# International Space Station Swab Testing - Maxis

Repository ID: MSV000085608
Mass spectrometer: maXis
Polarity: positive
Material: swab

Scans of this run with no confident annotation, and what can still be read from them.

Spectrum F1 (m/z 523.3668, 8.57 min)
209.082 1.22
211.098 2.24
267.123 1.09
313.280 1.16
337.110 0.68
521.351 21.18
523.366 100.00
Tentative composition C28H52NaO7+.

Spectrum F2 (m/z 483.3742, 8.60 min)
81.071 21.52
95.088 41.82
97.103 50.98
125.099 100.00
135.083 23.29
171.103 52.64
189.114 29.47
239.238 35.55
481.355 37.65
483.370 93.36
Low-mass fragments fit 97.103 C7H13+.

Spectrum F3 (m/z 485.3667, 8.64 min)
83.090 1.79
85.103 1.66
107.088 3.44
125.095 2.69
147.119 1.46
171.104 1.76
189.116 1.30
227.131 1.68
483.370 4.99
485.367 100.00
Low-mass fragments fit 85.103 C6H13+.

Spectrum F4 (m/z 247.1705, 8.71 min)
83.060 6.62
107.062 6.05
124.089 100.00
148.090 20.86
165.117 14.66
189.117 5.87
Tentative composition C16H23O2+.

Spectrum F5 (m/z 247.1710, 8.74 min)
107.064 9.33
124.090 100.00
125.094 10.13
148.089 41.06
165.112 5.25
The ion at 124.090 would be the monomer if this is a proton-bound dimer. Ranked ion formulas (unconfirmed): C16H23O2+ (score 0.37, explains 66%).

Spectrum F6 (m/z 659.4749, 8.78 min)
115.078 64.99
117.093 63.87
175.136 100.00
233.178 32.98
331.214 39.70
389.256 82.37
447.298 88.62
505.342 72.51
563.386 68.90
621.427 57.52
No annotation.

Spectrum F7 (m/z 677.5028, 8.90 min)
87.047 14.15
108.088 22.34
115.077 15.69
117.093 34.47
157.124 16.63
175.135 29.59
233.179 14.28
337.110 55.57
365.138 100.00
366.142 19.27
Low-mass fragments fit 157.124 C9H17O2+, 117.093 C6H13O2+.

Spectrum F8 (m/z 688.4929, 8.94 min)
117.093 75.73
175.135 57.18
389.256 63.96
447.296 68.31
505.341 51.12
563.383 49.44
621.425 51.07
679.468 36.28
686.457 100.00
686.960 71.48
Low-mass fragments fit 117.093 C6H13O2+.

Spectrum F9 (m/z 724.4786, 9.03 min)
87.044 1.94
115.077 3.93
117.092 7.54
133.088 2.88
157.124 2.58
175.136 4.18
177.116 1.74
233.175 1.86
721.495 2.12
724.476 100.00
Low-mass fragments fit 115.077 C6H11O2+, 87.044 C4H7O2+. Ranked ion formulas (unconfirmed): C43H66NO8+ (score 0.13, explains 78%).

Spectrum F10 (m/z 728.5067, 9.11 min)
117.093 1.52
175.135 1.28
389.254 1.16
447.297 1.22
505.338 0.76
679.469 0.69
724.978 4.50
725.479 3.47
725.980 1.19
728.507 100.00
Low-mass fragments fit 117.093 C6H13O2+.

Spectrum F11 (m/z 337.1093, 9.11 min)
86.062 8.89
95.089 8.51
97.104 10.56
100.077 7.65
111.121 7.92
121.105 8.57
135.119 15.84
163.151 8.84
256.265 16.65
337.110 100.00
Low-mass fragments fit 135.119 C10H15+, 86.062 C4H8NO+.

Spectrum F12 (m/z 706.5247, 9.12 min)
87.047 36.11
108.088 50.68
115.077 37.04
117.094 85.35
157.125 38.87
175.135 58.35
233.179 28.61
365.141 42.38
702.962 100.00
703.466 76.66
Not annotated.

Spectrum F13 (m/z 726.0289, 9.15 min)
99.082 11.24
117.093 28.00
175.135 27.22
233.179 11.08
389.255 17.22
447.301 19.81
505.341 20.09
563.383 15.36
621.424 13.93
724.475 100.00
Low-mass fragments fit 117.093 C6H13O2+.

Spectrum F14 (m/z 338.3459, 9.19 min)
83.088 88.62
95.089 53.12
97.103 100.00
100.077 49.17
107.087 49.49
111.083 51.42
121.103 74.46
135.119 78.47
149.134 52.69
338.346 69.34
Likely formula C22H43NO ([M+H]+, ion C22H44NO+).
Assigned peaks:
  83.088: C6H11+
  97.103: C7H13+
  100.077: C5H10NO+
  107.087: C8H11+
  121.103: C9H13+
  135.119: C10H15+
  149.134: C11H17+
  338.346: C22H44NO+ (precursor)

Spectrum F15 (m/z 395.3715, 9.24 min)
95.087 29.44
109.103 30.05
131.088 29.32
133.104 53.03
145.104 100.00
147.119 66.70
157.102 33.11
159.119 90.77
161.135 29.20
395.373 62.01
Tentative composition C29H47+. This scan alone may not settle the call.
Structure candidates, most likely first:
  15% Ikshusterol, CCC(CCC(C)C1CCC2C3C(O)C=C4CC(O)CCC4(C)C3CCC12C)C(C)C as [M+H-2H2O]+
  4% Stigmast-4-ene-3,6-diol, CCC(CCC(C)C1CCC2C3CC(O)C4=CC(O)CCC4(C)C3CCC12C)C(C)C as [M+H-2H2O]+
  3% CCC(CCC(C)C1CCC2C3C=CC4=CC=CCC4(C)C3CCC12C)C(C)C as [M+H]+
  78% something else
Assigned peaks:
  95.087: C7H11+
  109.103: C8H13+
  131.088: C10H11+
  145.104: C11H13+
  147.119: C11H15+
  157.102: C12H13+
  159.119: C12H15+
  161.135: C12H17+
  395.373: C29H47+ (precursor)

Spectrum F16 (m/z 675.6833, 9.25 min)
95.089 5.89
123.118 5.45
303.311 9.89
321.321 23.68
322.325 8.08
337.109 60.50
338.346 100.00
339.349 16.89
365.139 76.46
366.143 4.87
Ion formula C44H87N2O2+; adduct and structure open.

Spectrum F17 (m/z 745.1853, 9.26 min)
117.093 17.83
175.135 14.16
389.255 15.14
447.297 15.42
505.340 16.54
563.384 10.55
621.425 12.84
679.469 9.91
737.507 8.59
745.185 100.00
Low-mass fragments fit 117.093 C6H13O2+.

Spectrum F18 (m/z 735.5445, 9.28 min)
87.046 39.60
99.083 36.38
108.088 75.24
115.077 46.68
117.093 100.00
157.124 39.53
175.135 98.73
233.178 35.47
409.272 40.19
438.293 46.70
Low-mass fragments fit 87.046 C4H7O2+.

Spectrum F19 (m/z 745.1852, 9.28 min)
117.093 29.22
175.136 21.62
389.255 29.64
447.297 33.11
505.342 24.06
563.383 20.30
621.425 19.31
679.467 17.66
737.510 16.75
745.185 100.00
Low-mass fragments fit 117.093 C6H13O2+.

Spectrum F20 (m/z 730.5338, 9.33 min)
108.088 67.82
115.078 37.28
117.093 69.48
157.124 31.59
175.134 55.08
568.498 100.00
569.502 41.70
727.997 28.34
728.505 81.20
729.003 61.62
Low-mass fragments fit 115.078 C6H11O2+.

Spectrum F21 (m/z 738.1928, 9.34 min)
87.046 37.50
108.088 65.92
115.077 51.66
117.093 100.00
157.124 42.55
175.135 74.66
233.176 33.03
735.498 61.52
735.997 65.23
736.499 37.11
Low-mass fragments fit 117.093 C6H13O2+, 115.077 C6H11O2+.

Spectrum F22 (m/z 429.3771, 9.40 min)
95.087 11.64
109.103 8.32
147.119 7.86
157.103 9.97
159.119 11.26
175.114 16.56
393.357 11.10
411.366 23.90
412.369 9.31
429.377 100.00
Tentatively CCC(CCC(C)C1CCC2C3C(=O)C=C4CC(O)CCC4(C)C3CCC12C)C(C)C or a related isomer (C29H48O2, [M+H]+).
Structure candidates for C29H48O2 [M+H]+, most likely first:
  20% CCC(CCC(C)C1CCC2C3C(=O)C=C4CC(O)CCC4(C)C3CCC12C)C(C)C
  10% 6alpha-hydroxystigmast-4-en-3-one, CCC(CCC(C)C1CCC2C3CC(O)C4=CC(=O)CCC4(C)C3CCC12C)C(C)C
  5% CCC(CCC(C)C1CCC2C3C(C=O)=C4CC(O)CCC4(C)C3CCC12C)C(C)C
  65% something else
Assigned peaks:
  95.087: C7H11+
  109.103: C8H13+
  147.119: C11H15+
  157.103: C12H13+
  159.119: C12H15+
  175.114: C12H15O+
  393.357: C29H45+ (loss of 2 H2O)
  411.366: C29H47O+ (loss of H2O)
  429.377: C29H49O2+ (precursor)

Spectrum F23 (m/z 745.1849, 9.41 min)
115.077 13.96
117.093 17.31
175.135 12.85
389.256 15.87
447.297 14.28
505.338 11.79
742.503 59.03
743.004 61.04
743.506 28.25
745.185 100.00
Low-mass fragments fit 117.093 C6H13O2+, 115.077 C6H11O2+.

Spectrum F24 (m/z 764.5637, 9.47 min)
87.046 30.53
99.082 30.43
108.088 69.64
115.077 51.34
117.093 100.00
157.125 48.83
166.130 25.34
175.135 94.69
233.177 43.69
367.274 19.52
Low-mass fragments fit 157.125 C9H17O2+, 117.093 C6H13O2+, 115.077 C6H11O2+, 87.046 C4H7O2+.

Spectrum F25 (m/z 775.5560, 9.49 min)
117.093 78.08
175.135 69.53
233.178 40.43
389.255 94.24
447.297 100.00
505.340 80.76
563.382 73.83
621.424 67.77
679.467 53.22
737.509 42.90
Unknown.

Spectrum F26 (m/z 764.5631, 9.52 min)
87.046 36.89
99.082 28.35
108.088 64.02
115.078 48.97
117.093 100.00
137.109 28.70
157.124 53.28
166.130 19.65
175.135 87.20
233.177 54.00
Low-mass fragments fit 137.109 C8H13N2+, 117.093 C6H13O2+, 115.078 C6H11O2+, 99.082 C6H11O+, 87.046 C4H7O2+.

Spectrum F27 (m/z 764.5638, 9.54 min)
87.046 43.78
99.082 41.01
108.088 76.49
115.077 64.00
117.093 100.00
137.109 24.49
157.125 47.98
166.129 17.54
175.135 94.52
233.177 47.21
Low-mass fragments fit 157.125 C9H17O2+, 137.109 C8H13N2+, 87.046 C4H7O2+.

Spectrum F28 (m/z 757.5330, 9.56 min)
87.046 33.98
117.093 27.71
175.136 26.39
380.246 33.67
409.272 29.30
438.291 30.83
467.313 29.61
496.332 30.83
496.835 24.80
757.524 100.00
Low-mass fragments fit 117.093 C6H13O2+, 87.046 C4H7O2+.

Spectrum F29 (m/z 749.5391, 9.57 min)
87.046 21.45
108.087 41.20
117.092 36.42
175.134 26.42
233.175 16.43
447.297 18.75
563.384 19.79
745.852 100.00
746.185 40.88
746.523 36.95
Unknown.

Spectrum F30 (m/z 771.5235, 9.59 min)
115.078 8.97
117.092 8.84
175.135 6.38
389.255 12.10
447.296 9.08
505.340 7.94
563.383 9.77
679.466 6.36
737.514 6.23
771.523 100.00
No annotation.

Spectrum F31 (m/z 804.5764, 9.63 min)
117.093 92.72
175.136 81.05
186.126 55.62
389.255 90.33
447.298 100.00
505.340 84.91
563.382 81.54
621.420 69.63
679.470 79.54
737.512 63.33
Unassigned.

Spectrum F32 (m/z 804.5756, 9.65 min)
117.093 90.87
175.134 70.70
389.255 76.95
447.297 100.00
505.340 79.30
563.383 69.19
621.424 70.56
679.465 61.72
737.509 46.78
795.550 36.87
Low-mass fragments fit 117.093 C6H13O2+.

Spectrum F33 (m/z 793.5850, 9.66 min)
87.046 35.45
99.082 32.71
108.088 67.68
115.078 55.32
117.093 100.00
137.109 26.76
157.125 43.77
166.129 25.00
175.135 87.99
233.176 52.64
Low-mass fragments fit 157.125 C9H17O2+, 137.109 C8H13N2+, 115.078 C6H11O2+, 99.082 C6H11O+, 87.046 C4H7O2+.

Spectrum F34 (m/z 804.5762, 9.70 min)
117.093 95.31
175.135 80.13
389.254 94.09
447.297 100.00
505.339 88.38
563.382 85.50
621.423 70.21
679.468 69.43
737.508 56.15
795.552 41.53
No annotation.
